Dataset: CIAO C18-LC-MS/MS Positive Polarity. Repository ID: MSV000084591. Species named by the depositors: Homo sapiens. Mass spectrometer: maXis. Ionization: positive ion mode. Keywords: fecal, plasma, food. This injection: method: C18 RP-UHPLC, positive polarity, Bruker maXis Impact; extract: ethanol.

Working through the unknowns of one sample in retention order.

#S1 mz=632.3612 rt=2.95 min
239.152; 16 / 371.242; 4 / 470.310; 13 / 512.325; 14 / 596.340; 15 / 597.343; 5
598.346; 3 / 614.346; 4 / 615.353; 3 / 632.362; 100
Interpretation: Losses from the precursor: 2 H2O to 596.340, C6H10O5 to 470.310.

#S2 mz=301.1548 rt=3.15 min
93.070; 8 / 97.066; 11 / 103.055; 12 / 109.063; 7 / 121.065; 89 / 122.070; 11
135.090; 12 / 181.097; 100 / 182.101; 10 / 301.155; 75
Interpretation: C17H21N2O3+; most likely C17H20N2O3 as [M+H]+. No structure assigned. (p = 0.88).
Annotated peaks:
- 93.070 = C7H9+
- 97.066 = C6H9O+
- 103.055 = C8H7+
- 121.065 = C8H9O+
- 181.097 = C9H13N2O2+
- 301.155 = precursor

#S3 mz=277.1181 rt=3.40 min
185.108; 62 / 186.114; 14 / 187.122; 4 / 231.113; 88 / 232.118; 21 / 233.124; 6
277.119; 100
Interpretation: Losses from the precursor: CH2O2 to 231.113. Formula candidates: C14H17N2O4+, score 0.89. If right, neutral C14H16N2O4, [M+H]+. Under C14H17N2O4+: fragments: 231.113 C13H15N2O2+, 185.108 C12H13N2+.

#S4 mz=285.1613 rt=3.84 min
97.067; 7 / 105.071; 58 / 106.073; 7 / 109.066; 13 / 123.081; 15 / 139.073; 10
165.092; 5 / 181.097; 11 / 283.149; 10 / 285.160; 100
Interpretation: By mass alone: 165.092 C10H13O2+, 105.071 C8H9+. Formula candidates: C17H21N2O2+, score 0.34.

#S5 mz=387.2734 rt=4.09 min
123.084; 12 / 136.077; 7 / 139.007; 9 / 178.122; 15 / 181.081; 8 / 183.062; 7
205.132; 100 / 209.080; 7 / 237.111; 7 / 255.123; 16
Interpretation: The ion is C20H36N4NaO2+. A better scan would help confirm this. (p = 0.96).
Annotated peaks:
- 136.077 = C8H10NO+
- 205.132 = C10H18N2NaO+

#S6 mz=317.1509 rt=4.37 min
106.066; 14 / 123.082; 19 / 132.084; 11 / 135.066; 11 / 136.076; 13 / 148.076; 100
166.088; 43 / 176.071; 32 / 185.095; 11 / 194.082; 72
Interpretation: C17H21N2O4+; most likely C17H20N2O4 as [M+H]+. No structure assigned. (p = 0.81).
Chance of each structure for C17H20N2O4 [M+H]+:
- Cc1c(C=O)[nH]c(Cc2[nH]c(C=O)c(C)c2CCC(=O)O)c1C (in silico) 0.13
- Cc1c(C=O)[nH]c(Cc2[nH]c(C=O)c(CCC(=O)O)c2C)c1C (in silico) 0.03
- none of these 0.84
Annotated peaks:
- 106.066 = C7H8N+
- 135.066 = C5H11O4+
- 136.076 = C8H10NO+
- 148.076 = C9H10NO+
- 166.088 = C9H12NO2+
- 176.071 = C10H10NO2+
- 194.082 = C10H12NO3+

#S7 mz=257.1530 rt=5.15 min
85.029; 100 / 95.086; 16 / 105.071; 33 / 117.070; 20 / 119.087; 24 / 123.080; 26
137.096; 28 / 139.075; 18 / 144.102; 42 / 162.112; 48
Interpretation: By mass alone: 117.070 C9H9+, 105.071 C8H9+, 95.086 C7H11+, 85.029 C4H5O2+.

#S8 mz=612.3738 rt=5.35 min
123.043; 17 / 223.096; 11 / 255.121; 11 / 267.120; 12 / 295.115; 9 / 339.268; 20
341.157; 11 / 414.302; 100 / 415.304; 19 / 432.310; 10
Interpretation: C32H54NO10+; most likely C32H53NO10 as [M+H]+. No structure assigned.

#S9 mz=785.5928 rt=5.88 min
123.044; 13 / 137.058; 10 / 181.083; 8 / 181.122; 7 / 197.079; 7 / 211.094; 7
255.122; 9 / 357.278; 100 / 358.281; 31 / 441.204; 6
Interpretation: The ion is C48H81O8+.

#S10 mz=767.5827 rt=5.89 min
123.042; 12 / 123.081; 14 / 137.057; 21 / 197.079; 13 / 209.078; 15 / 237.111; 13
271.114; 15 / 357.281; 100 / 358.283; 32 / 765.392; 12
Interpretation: [M+H]+ of C48H78O7; a weak lead is CC(CCC(=O)O)C1CCC2C3C(O)CC4CC(OC(=O)CCC(C)C5CCC6C7CCC8CC(O)CCC8(C)C7CC(O)C56C)CCC4(C)C3CCC12C or something close to it.

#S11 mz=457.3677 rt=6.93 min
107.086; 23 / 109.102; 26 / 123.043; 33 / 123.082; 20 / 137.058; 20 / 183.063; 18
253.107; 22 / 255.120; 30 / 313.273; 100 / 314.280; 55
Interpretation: The ion is C30H49O3+.
